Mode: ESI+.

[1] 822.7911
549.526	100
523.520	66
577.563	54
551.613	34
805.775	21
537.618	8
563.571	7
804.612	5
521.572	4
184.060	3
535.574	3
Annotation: Best ion formula, uncertain: C52H104NO5+. This scan alone may not settle the call. Retention 72.0 min.

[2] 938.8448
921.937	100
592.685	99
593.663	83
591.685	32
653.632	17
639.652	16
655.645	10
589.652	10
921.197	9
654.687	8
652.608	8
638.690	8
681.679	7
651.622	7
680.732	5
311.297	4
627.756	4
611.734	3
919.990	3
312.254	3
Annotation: Best ion formula, uncertain: C61H110NO5+. The selected precursor is its M+2 isotope peak. Retention 72.1 min.

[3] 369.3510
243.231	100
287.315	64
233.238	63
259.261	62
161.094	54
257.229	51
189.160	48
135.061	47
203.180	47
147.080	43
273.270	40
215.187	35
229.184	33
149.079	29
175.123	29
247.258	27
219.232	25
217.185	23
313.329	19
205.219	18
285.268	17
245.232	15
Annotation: Composition C27H45+; not identified further. This scan alone may not settle the call. Some main peaks are unassigned, so the spectrum may be mixed. Retention 72.1 min.

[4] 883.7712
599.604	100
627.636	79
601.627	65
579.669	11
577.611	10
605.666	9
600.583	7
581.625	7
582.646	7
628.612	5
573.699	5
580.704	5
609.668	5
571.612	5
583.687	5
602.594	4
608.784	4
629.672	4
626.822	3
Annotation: Composition C55H104NaO6+; not identified further. This scan alone may not settle the call. Retention 72.1 min.

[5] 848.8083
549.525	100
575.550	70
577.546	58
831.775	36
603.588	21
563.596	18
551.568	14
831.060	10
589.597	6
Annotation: Best ion formula, uncertain: C54H106NO5+. Retention 72.1 min.

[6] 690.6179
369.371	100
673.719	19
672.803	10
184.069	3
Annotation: Best ion formula, uncertain: C47H80NO2+. This scan alone may not settle the call. Retention 72.1 min.

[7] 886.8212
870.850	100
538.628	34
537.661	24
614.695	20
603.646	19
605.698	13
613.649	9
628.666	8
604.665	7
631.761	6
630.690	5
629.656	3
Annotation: Best ion formula, uncertain: C57H108NO5+. This scan alone may not settle the call. Retention 72.1 min.

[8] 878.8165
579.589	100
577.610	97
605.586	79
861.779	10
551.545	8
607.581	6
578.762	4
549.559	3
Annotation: Best ion formula, uncertain: C55H108NO6+. This scan alone may not settle the call. Retention 72.2 min.

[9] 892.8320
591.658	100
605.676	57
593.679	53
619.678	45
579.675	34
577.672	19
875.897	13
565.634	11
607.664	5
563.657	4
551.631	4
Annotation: Best ion formula, uncertain: C56H110NO6+. Retention 72.2 min.

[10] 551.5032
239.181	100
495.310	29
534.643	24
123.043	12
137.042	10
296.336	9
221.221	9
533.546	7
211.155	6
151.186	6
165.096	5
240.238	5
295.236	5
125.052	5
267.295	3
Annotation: Composition C35H67O4+; not identified further. This scan alone may not settle the call. Retention 72.2 min.

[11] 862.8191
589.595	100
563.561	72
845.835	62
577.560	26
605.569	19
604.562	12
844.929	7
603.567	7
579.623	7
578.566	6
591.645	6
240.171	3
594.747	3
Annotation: Best ion formula, uncertain: C55H108NO5+. This scan alone may not settle the call. Retention 72.2 min.

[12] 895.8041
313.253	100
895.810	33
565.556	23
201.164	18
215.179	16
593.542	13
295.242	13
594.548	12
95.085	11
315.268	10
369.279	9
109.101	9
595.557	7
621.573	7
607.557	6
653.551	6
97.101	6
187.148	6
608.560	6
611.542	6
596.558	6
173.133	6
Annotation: By mass alone: 173.133 C13H17+, 109.101 C8H13+, 97.101 C7H13+, 95.085 C7H11+. Retention 72.2 min.

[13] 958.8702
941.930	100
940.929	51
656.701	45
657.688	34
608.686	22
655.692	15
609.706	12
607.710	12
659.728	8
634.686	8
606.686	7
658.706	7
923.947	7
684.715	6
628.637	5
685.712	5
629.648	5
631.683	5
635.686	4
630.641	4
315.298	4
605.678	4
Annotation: Best ion formula, uncertain: C61H114NO6+. The selected precursor is its M+2 isotope peak. Retention 72.3 min.

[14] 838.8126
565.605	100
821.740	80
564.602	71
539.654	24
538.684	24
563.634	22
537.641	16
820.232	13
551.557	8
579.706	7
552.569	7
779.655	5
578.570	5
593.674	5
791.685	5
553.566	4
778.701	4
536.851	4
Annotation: Best ion formula, uncertain: C53H106NO5+. The selected precursor is its M+2 isotope peak. Retention 72.3 min.

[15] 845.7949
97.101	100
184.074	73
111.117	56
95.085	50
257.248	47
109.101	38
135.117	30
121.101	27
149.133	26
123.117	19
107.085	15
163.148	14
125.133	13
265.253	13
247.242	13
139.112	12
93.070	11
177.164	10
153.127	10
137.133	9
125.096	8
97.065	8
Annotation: By mass alone: 163.148 C12H19+, 153.127 C10H17O+, 149.133 C11H17+, 139.112 C9H15O+, 137.133 C10H17+, 135.117 C10H15+, 125.133 C9H17+, 125.096 C8H13O+, 123.117 C9H15+, 121.101 C9H13+, 111.117 C8H15+, 109.101 C8H13+, 107.085 C8H11+, 97.101 C7H13+, 97.065 C6H9O+, 95.085 C7H11+, 93.070 C7H9+. Retention 72.3 min.

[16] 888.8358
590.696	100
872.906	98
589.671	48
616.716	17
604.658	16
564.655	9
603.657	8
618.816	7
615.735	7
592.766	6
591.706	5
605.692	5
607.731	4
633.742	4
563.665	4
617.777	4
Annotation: Best ion formula, uncertain: C57H110NO5+. This scan alone may not settle the call. Retention 72.4 min.

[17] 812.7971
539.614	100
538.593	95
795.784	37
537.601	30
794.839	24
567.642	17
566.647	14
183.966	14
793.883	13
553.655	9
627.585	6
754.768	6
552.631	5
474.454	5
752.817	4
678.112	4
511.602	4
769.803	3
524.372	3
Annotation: Best ion formula, uncertain: C51H104NO5+. The selected precursor is its M+2 isotope peak. Retention 72.4 min.

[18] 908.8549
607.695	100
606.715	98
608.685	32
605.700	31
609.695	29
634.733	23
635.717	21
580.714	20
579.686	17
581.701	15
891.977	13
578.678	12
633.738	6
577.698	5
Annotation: Best ion formula, uncertain: C57H112NO6+. The selected precursor is its M+2 isotope peak. Retention 72.5 min.

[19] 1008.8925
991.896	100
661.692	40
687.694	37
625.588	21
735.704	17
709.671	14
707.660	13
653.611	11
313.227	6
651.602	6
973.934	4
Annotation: Best ion formula, uncertain: C65H118NO6+. This scan alone may not settle the call. Retention 72.5 min.
Peak formulas, by exact mass: 707.660: C48H85NO2+•; 709.671: C45H89O5+; 735.704: C51H91O2+; 991.896: C65H117NO5+•

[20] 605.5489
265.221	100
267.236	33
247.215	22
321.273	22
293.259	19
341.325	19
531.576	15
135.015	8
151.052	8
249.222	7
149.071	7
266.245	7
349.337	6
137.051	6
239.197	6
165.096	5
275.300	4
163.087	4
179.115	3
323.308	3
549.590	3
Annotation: Composition C39H73O4+; not identified further. This scan alone may not settle the call. Retention 72.5 min.

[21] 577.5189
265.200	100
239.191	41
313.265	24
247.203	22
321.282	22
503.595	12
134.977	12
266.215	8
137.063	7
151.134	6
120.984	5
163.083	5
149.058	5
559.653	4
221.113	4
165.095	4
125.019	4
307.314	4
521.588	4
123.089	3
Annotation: Best ion formula, uncertain: C37H69O4+. This scan alone may not settle the call. Retention 72.5 min.

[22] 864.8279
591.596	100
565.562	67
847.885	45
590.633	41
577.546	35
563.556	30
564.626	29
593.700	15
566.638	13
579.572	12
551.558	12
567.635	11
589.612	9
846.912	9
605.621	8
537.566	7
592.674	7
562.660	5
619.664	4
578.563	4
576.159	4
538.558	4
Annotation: Best ion formula, uncertain: C55H108NO5+. The selected precursor is its M+2 isotope peak. Retention 72.5 min.

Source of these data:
Source: Homo sapiens
Mass spectrometer: LTQ Orbitrap Velos
Study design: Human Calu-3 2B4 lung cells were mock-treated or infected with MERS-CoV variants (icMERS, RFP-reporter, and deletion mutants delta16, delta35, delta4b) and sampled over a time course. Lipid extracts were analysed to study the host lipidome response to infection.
Material: Calu-3 2B4 cells
Time: 0 hours
Treatment: MERS-CoV delta16 mutant infection
Method: lipidomics, positive mode
Project: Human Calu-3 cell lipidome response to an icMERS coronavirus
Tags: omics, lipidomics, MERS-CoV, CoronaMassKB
